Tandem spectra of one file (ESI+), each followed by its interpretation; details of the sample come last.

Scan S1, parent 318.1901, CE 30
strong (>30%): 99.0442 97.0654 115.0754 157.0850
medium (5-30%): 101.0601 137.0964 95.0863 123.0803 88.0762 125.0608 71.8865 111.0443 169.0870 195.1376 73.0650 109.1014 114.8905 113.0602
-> Ion C15H28NO6+, likely [M+NH4]+ of C15H24O6; structure open. RT = 9.8 min.
Assigned peaks: m/z 169.0870 C9H13O3+; m/z 137.0964 C9H13O+; m/z 125.0608 C7H9O2+; m/z 123.0803 C8H11O+; m/z 115.0754 C6H11O2+; m/z 113.0602 C6H9O2+; m/z 111.0443 C6H7O2+; m/z 109.1014 C8H13+; m/z 101.0601 C5H9O2+; m/z 99.0442 C5H7O2+; m/z 97.0654 C6H9O+; m/z 95.0863 C7H11+; m/z 73.0650 C4H9O+

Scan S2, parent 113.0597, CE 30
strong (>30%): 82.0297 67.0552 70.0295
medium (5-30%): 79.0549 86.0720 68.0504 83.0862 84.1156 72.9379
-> Ion C6H9O2+, likely [M+H]+ of C6H8O2; structure open. Some main peaks are unassigned, so the spectrum may be mixed. RT = 9.8 min

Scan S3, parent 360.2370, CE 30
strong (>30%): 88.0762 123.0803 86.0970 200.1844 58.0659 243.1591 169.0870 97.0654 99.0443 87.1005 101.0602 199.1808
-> Ion formula probably C18H34NO6+. RT = 9.8 min.
Assigned peaks: m/z 243.1591 C13H23O4+; m/z 169.0870 C9H13O3+; m/z 123.0803 C8H11O+; m/z 101.0602 C5H9O2+; m/z 99.0443 C5H7O2+; m/z 97.0654 C6H9O+; m/z 88.0762 C4H10NO+; m/z 86.0970 C5H12N+; m/z 58.0659 C3H8N+

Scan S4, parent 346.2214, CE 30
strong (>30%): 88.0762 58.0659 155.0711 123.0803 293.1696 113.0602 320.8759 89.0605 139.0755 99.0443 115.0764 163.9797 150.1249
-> Ion formula probably C17H32NO6+. A better scan would help confirm this. RT = 9.8 min.
Assigned peaks: m/z 155.0711 C8H11O3+; m/z 139.0755 C8H11O2+; m/z 123.0803 C8H11O+; m/z 115.0764 C6H11O2+; m/z 113.0602 C6H9O2+; m/z 99.0443 C5H7O2+; m/z 89.0605 C4H9O2+; m/z 88.0762 C4H10NO+; m/z 58.0659 C3H8N+

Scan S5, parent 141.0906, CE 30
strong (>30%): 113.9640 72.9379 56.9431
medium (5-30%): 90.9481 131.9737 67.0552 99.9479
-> Ion C8H13O2+, likely [M+H]+ of C8H12O2; structure open. Some main peaks are unassigned, so the spectrum may be mixed. RT = 9.8 min

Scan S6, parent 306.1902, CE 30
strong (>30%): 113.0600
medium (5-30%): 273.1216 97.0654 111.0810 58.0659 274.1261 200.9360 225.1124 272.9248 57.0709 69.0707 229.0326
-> Ion formula probably C14H28NO6+. RT = 9.8 min.
Assigned peaks: m/z 225.1124 C12H17O4+ (loss of C2H11NO2); m/z 113.0600 C6H9O2+; m/z 111.0810 C7H11O+; m/z 97.0654 C6H9O+; m/z 69.0707 C5H9+; m/z 57.0709 C4H9+

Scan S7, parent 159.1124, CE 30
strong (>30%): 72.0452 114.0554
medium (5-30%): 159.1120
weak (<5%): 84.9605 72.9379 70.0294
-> [M+H]+ of C7H14N2O2; best candidate, uncertain: N,N-dimethylmorpholine-4-carboxamide, CN(C)C(=O)N1CCOCC1. RT = 9.8 min.
Ranked candidates for C7H14N2O2 [M+H]+: N,N-dimethylmorpholine-4-carboxamide, CN(C)C(=O)N1CCOCC1, p=0.55; something else, p=0.45
Assigned peaks: m/z 159.1120 C7H15N2O2+ (precursor); m/z 114.0554 C5H8NO2+ (loss of C2H7N); m/z 72.0452 C3H6NO+ (loss of C4H9NO)

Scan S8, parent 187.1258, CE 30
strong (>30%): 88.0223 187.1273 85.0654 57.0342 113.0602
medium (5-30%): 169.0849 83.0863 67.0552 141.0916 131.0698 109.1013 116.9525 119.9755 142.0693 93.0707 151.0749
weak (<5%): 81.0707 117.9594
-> Ion formula probably C9H19N2S+. RT = 9.8 min

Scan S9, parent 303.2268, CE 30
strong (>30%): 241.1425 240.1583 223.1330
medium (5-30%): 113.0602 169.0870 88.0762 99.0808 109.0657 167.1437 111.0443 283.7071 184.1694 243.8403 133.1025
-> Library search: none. No formula scored well. Low-mass fragments fit 167.1437 C11H19O+, 113.0602 C6H9O2+, 99.0808 C6H11O+, 88.0762 C4H10NO+. RT = 9.8 min

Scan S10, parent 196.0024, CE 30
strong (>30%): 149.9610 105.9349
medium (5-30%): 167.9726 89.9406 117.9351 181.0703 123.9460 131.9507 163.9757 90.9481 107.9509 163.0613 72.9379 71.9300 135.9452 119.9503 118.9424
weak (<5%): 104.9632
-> Likely inorganic or metal-containing ion. RT = 9.8 min

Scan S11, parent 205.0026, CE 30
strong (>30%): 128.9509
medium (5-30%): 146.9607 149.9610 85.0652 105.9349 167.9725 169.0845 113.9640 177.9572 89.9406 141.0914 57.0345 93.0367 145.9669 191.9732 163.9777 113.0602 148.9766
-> Likely inorganic or metal-containing ion. RT = 9.8 min

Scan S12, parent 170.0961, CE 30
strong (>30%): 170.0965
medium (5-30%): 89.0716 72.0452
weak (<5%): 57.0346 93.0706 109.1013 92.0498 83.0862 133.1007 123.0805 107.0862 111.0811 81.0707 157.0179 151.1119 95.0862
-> Composition C12H12N+; not identified further. RT = 9.8 min

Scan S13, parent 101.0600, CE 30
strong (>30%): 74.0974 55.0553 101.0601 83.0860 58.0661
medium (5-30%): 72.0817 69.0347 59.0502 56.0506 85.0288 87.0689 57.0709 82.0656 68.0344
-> Composition C5H9O2+; not identified further. Possibly formed in the source. RT = 9.8 min

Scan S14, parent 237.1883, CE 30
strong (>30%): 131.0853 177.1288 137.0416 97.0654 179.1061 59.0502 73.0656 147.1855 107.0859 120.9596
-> Composition C11H26NO4+; not identified further. The selected precursor is its M+1 isotope peak. RT = 9.8 min

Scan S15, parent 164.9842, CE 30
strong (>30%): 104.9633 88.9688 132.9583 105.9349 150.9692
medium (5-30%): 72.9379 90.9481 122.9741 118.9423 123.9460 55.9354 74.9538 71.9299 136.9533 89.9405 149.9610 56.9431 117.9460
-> Likely inorganic or metal-containing ion. RT = 9.8 min

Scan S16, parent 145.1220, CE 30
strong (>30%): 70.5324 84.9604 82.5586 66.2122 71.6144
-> Composition C8H17O2+; not identified further. A better scan would help confirm this. Some main peaks are unassigned, so the spectrum may be mixed. RT = 9.8 min

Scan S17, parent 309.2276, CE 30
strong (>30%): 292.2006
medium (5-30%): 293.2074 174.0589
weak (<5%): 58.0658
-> Composition C16H29N4O2+; not identified further. Another ion of the same compound would help confirm this. RT = 9.8 min

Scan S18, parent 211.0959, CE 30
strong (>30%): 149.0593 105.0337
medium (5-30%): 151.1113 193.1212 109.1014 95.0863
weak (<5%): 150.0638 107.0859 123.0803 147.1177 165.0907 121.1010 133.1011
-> [M+H]+ of C11H14O4; best candidate, uncertain: 2-(2-Hydroxyethoxy)ethyl benzoate, O=C(OCCOCCO)c1ccccc1. Class: Benzene and substituted derivatives. RT = 9.8 min.
Ranked candidates for C11H14O4 [M+H]+: 2-(2-Hydroxyethoxy)ethyl benzoate, O=C(OCCOCCO)c1ccccc1, p=0.53; something else, p=0.47
Assigned peaks: m/z 149.0593 C9H9O2+ (loss of C2H6O2); m/z 123.0803 C8H11O+ (loss of C3H4O3); m/z 109.1014 C8H13+; m/z 107.0859 C8H11+; m/z 105.0337 C7H5O+; m/z 95.0863 C7H11+

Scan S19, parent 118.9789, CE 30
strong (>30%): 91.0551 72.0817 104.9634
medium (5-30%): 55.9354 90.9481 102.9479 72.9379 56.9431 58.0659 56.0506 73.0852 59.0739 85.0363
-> Likely inorganic or metal-containing ion. A better scan would help confirm this. RT = 9.9 min

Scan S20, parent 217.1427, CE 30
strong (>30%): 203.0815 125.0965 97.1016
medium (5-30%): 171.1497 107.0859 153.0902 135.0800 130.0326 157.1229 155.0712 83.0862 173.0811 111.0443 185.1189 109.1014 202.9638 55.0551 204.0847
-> Ion C11H21O4+, likely [M+H]+ of C11H20O4; structure open. RT = 9.9 min.
Ranked candidates for C11H20O4 [M+H]+: Dimethyl azelate, COC(=O)CCCCCCCC(=O)OC, p=0.21; something else, p=0.79
Assigned peaks: m/z 173.0811 C8H13O4+ (loss of C3H8); m/z 157.1229 C9H17O2+ (loss of C2H4O2); m/z 155.0712 C8H11O3+ (loss of C3H10O); m/z 135.0800 C9H11O+ (loss of C2H10O3); m/z 125.0965 C8H13O+ (loss of C3H8O3); m/z 111.0443 C6H7O2+; m/z 109.1014 C8H13+; m/z 107.0859 C8H11+; m/z 97.1016 C7H13+; m/z 83.0862 C6H11+; m/z 55.0551 C4H7+

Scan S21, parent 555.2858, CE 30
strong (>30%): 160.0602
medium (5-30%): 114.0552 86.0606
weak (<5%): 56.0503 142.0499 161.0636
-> [M+H]+ of C22H42N4O12; best candidate, uncertain: [N-]=[N+]=NCCOCCOCCOCCOCCOCCOCCOCCOCCNC(=O)COCC(=O)O. Class: Carboxylic acids and derivatives. RT = 9.9 min.
Ranked candidates for C22H42N4O12 [M+H]+: [N-]=[N+]=NCCOCCOCCOCCOCCOCCOCCOCCOCCNC(=O)COCC(=O)O, p=0.64; something else, p=0.36
Assigned peaks: m/z 160.0602 C6H10NO4+; m/z 142.0499 C6H8NO3+; m/z 114.0552 C5H8NO2+; m/z 86.0606 C4H8NO+; m/z 56.0503 C3H6N+

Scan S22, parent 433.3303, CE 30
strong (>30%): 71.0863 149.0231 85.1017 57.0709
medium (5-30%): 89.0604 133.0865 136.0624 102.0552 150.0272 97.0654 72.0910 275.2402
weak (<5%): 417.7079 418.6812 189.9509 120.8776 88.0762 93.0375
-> Ion C27H45O4+, likely [M+H]+ of C27H44O4; structure open. Class: Benzene and substituted derivatives. RT = 9.9 min.
Ranked candidates for C27H44O4 [M+H]+: CC(C)CCCCCCCOC(=O)c1ccccc1C(=O)OCCCCCCC(C)C, p=0.14; 2-O-decyl 1-O-nonyl benzene-1,2-dicarboxylate, CCCCCCCCCCOC(=O)c1ccccc1C(=O)OCCCCCCCCC, p=0.09; something else, p=0.77
Assigned peaks: m/z 149.0231 C8H5O3+; m/z 97.0654 C6H9O+; m/z 85.1017 C6H13+; m/z 71.0863 C5H11+; m/z 57.0709 C4H9+

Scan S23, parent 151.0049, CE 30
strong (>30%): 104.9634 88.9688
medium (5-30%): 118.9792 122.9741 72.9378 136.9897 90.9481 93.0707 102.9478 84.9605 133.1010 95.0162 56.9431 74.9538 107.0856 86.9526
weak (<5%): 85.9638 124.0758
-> Likely inorganic or metal-containing ion. RT = 9.9 min

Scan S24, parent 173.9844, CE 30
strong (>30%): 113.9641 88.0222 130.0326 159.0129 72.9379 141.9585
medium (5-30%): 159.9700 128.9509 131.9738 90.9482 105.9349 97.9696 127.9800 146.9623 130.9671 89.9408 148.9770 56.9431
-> Likely inorganic or metal-containing ion. RT = 9.9 min

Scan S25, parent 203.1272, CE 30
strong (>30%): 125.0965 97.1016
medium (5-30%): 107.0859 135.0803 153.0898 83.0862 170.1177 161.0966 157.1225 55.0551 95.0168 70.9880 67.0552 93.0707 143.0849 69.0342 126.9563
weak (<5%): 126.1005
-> [M+H]+ of C10H18O4; a weak lead is COC(=O)CCCCCCCC(=O)O or something close to it. RT = 9.9 min.
Ranked candidates for C10H18O4 [M+H]+: COC(=O)CCCCCCCC(=O)O, p=0.38; Sebacic acid, O=C(O)CCCCCCCCC(=O)O, p=0.09; something else, p=0.53
Assigned peaks: m/z 157.1225 C9H17O2+ (loss of CH2O2); m/z 135.0803 C9H11O+ (loss of CH8O3); m/z 125.0965 C8H13O+ (loss of C2H6O3); m/z 107.0859 C8H11+ (loss of C2H8O4); m/z 97.1016 C7H13+; m/z 93.0707 C7H9+; m/z 83.0862 C6H11+; m/z 69.0342 C4H5O+; m/z 67.0552 C5H7+; m/z 55.0551 C4H7+

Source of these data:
Source: Homo sapiens
Mass spectrometer: Agilent 6545 QTOF
Sample metadata: material: breast cancer cells; extract: 80% methanol; strain: MDA-MB-231; genotype: control (empty vector); chromatography: Reversed phase; Agilent InfityLab Poroshell 120 SB-C18 (100 x 2.1mm, 2.7um)
Data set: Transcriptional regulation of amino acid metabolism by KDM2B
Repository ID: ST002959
